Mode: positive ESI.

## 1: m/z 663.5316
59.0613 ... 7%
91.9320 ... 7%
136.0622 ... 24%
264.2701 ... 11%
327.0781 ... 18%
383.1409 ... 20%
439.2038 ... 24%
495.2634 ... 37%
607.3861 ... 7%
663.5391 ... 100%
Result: The ion is C39H76KO5+. This ion alone may not settle the call. Observed at 14.8 min.

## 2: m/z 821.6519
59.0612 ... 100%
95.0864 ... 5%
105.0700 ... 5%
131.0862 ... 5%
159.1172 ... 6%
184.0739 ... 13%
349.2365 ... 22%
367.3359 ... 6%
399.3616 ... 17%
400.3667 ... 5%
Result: Fragments with one fitting formula: 159.1172 C12H15+, 95.0864 C7H11+, 59.0612 C2H7N2+. Observed at 14.8 min.

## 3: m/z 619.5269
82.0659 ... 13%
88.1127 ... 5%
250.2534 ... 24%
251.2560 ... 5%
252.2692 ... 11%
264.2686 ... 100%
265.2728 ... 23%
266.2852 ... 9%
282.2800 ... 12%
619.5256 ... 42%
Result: Ion formula probably C37H72NaO5+. This ion alone may not settle the call. Some main peaks are unassigned, so the spectrum may be mixed. Observed at 14.8 min.

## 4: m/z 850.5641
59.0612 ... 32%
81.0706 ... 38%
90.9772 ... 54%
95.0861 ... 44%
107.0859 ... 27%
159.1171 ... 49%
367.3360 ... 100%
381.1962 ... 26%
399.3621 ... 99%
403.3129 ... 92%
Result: Fragments with one fitting formula: 159.1171 C12H15+, 107.0859 C8H11+, 95.0861 C7H11+, 81.0706 C6H9+, 59.0612 C2H7N2+. Observed at 14.8 min.

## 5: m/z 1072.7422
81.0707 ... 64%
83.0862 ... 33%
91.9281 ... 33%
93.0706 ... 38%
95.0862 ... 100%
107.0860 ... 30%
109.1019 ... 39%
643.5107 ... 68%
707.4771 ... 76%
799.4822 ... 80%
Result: Fragments with one fitting formula: 109.1019 C8H13+, 107.0860 C8H11+, 95.0862 C7H11+, 93.0706 C7H9+, 83.0862 C6H11+, 81.0707 C6H9+. Observed at 14.8 min.

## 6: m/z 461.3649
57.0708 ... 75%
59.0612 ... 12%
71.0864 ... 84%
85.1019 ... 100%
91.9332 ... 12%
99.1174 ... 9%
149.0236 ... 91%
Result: Tentatively CC(C)CCCCCCCCOC(=O)c1ccccc1C(=O)OCCCCCCCC(C)C or a related isomer (C29H48O4, [M+H]+). Likely class: Benzene and substituted derivatives. Observed at 14.9 min.
Peak formulas, by exact mass: 149.0236: C8H5O3+ | 99.1174: C7H15+ | 85.1019: C6H13+ | 71.0864: C5H11+ | 57.0708: C4H9+
Ranked candidates for C29H48O4 [M+H]+: 11% CC(C)CCCCCCCCOC(=O)c1ccccc1C(=O)OCCCCCCCC(C)C | 8% 1-O-decyl 2-O-undecyl benzene-1,2-dicarboxylate, CCCCCCCCCCCOC(=O)c1ccccc1C(=O)OCCCCCCCCCC | 5% CC(C)CCCCCCCCCCOC(=O)c1ccccc1C(=O)OCCCCCC(C)C | 4% 1-O-decyl 2-O-(9-methyldecyl) benzene-1,2-dicarboxylate, CCCCCCCCCCOC(=O)c1ccccc1C(=O)OCCCCCCCCC(C)C | 3% 2-O-(8-methylnonyl) 1-O-undecyl benzene-1,2-dicarboxylate, CCCCCCCCCCCOC(=O)c1ccccc1C(=O)OCCCCCCCC(C)C | 69% something else

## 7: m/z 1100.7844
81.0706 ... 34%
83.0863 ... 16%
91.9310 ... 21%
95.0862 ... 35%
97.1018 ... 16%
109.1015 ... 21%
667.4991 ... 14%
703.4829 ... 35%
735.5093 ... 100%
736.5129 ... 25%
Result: Fragments with one fitting formula: 109.1015 C8H13+, 97.1018 C7H13+, 95.0862 C7H11+, 83.0863 C6H11+, 81.0706 C6H9+. Observed at 14.9 min.

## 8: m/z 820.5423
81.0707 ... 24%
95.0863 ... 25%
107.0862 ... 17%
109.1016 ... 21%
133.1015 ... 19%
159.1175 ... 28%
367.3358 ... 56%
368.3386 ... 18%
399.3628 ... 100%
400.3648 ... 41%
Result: Fragments with one fitting formula: 159.1175 C12H15+, 133.1015 C10H13+, 109.1016 C8H13+, 107.0862 C8H11+, 95.0863 C7H11+, 81.0707 C6H9+. Observed at 14.9 min.

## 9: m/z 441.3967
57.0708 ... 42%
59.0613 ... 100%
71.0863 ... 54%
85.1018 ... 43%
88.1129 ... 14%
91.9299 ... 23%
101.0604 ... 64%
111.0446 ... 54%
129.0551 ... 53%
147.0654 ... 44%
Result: Likely formula C27H52O4 ([M+H]+, ion C27H53O4+). Likely class: Fatty Acyls. Observed at 14.9 min.
Peak formulas, by exact mass: 147.0654: C6H11O4+ | 129.0551: C6H9O3+ | 111.0446: C6H7O2+ | 101.0604: C5H9O2+ | 85.1018: C6H13+ | 71.0863: C5H11+ | 57.0708: C4H9+
Ranked candidates for C27H52O4 [M+H]+: 14% CCCCCCCCCCCCCOC(=O)CCCCC(=O)OCCCCCCCC (in silico) | 86% something else

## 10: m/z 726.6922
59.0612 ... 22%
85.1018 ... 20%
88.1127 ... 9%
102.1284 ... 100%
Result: Tentative formulas, best first: C47H88N3O2+ 0.15. Fragments with one fitting formula: 102.1284 C6H16N+, 88.1127 C5H14N+, 85.1018 C6H13+, 59.0612 C2H7N2+. Observed at 14.9 min.

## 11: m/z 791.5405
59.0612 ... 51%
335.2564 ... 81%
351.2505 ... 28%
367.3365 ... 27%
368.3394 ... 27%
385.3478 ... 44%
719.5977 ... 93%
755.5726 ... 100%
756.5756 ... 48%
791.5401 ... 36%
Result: Fragments with one fitting formula: 59.0612 C2H7N2+. Observed at 14.9 min.

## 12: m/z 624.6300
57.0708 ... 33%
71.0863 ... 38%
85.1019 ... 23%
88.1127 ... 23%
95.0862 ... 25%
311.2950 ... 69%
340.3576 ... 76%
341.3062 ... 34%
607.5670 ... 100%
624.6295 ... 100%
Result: Ion formula probably C40H82NO3+. Likely class: Fatty Acyls. Observed at 15.0 min.
Peak formulas, by exact mass: 624.6295: C40H82NO3+ (precursor) | 341.3062: C21H41O3+ | 340.3576: C22H46NO+ | 311.2950: C20H39O2+ | 95.0862: C7H11+ | 88.1127: C5H14N+ | 85.1019: C6H13+ | 71.0863: C5H11+ | 57.0708: C4H9+

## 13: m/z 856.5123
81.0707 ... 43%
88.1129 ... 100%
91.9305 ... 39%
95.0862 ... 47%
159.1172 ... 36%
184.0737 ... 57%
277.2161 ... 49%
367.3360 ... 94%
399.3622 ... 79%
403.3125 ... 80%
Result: Fragments with one fitting formula: 159.1172 C12H15+, 95.0862 C7H11+, 88.1129 C5H14N+, 81.0707 C6H9+. Observed at 15.0 min.

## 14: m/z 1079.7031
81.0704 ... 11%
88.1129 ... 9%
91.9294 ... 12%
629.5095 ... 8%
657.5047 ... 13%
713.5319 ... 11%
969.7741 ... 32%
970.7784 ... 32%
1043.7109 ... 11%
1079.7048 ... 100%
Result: Fragments with one fitting formula: 88.1129 C5H14N+, 81.0704 C6H9+. Observed at 15.0 min.

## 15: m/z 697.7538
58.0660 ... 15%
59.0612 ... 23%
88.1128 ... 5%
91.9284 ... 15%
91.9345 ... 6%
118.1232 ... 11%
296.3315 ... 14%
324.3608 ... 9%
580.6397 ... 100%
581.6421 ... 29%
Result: Fragments with one fitting formula: 118.1232 C6H16NO+, 59.0612 C2H7N2+, 58.0660 C3H8N+. Observed at 15.0 min.

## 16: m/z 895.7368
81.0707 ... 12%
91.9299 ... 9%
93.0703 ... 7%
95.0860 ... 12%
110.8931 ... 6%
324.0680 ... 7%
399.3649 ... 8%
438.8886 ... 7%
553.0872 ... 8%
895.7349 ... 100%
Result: Tentatively the lipid HexCer 46:4;O3 (C52H95NO9, [M+NH4]+). Observed at 15.0 min.

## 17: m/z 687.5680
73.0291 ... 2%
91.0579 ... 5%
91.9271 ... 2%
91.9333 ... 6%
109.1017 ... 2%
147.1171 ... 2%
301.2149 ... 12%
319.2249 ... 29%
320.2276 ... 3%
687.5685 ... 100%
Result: Likely the lipid CE 18:2;O (C45H76O3, [M+Na]+). Observed at 15.1 min.
Peak formulas, by exact mass: 687.5685: C45H76NaO3+ (precursor) | 319.2249: C18H32NaO3+ | 301.2149: C18H30NaO2+ | 147.1171: C11H15+ | 109.1017: C8H13+ | 73.0291: C3H5O2+

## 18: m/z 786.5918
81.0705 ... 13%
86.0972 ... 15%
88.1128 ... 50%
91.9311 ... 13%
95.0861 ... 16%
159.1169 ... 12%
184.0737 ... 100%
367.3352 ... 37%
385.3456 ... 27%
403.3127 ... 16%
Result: Fragments with one fitting formula: 95.0861 C7H11+, 88.1128 C5H14N+, 86.0972 C5H12N+, 81.0705 C6H9+. Observed at 15.1 min.

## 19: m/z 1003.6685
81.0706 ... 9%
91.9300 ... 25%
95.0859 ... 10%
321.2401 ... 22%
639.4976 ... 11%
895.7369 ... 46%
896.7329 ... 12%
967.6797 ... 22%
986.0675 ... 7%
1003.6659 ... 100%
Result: Fragments with one fitting formula: 95.0859 C7H11+, 81.0706 C6H9+. Observed at 15.1 min.

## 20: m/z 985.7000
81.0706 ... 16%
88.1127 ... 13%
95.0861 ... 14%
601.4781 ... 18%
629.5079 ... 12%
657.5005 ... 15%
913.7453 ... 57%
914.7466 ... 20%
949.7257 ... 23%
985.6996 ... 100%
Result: Neutral losses: HCl to 949.7257. Fragments with one fitting formula: 95.0861 C7H11+, 88.1127 C5H14N+, 81.0706 C6H9+. Observed at 15.1 min.

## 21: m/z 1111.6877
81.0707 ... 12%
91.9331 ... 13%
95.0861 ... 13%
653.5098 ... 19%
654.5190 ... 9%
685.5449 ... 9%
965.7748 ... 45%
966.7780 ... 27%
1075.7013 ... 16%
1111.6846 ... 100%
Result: Fragments with one fitting formula: 95.0861 C7H11+, 81.0707 C6H9+. Observed at 15.2 min.

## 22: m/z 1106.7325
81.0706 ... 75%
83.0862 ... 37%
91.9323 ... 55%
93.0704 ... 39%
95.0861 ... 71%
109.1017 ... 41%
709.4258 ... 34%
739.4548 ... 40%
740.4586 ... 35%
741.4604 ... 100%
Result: Fragments with one fitting formula: 109.1017 C8H13+, 95.0861 C7H11+, 93.0704 C7H9+, 83.0862 C6H11+, 81.0706 C6H9+. Observed at 15.2 min.

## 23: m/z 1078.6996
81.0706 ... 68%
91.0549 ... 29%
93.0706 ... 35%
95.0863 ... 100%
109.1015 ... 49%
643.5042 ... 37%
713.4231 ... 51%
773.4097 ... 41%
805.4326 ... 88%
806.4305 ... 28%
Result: Fragments with one fitting formula: 109.1015 C8H13+, 95.0863 C7H11+, 93.0706 C7H9+, 91.0549 C7H7+, 81.0706 C6H9+. Observed at 15.2 min.

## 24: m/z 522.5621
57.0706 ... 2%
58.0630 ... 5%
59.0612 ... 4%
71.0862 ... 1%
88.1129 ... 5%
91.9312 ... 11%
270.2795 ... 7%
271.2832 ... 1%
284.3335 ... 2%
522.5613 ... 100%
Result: Likely formula C35H71NO ([M+H]+, ion C35H72NO+). Observed at 15.2 min.

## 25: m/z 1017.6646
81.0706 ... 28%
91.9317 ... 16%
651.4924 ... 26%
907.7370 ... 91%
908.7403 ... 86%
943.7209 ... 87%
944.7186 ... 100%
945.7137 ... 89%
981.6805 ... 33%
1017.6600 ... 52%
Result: Fragments with one fitting formula: 81.0706 C6H9+. Observed at 15.2 min.

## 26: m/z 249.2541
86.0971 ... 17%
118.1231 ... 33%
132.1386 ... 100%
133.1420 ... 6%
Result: Fragments with one fitting formula: 132.1386 C7H18NO+, 118.1231 C6H16NO+. Observed at 15.2 min.

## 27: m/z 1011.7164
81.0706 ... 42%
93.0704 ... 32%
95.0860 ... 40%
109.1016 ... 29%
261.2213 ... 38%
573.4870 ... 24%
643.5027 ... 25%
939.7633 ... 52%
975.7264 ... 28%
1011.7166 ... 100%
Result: Fragments with one fitting formula: 109.1016 C8H13+, 95.0860 C7H11+, 93.0704 C7H9+, 81.0706 C6H9+. Observed at 15.2 min.

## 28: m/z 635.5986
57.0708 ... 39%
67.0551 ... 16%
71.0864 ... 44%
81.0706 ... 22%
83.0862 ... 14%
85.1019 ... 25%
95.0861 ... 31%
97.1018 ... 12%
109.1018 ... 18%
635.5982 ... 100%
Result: Ion formula probably C41H79O4+. Observed at 15.2 min.
Peak formulas, by exact mass: 635.5982: C41H79O4+ (precursor) | 109.1018: C8H13+ | 97.1018: C7H13+ | 95.0861: C7H11+ | 85.1019: C6H13+ | 83.0862: C6H11+ | 81.0706: C6H9+ | 71.0864: C5H11+ | 67.0551: C5H7+ | 57.0708: C4H9+

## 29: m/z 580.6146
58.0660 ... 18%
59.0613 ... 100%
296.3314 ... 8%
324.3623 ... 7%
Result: Tentative formulas, best first: C37H78N3O+ 0.21. Fragments with one fitting formula: 59.0613 C2H7N2+, 58.0660 C3H8N+. Observed at 15.2 min.

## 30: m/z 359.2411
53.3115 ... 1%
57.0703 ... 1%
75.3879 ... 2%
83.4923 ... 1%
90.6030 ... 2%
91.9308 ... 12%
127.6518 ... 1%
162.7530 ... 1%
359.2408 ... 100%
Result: The ion is C17H36NaO6+. This ion alone may not settle the call. Observed at 15.2 min.

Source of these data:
Sample origin: Homo sapiens
Acquired on: Q-Exactive
Preparation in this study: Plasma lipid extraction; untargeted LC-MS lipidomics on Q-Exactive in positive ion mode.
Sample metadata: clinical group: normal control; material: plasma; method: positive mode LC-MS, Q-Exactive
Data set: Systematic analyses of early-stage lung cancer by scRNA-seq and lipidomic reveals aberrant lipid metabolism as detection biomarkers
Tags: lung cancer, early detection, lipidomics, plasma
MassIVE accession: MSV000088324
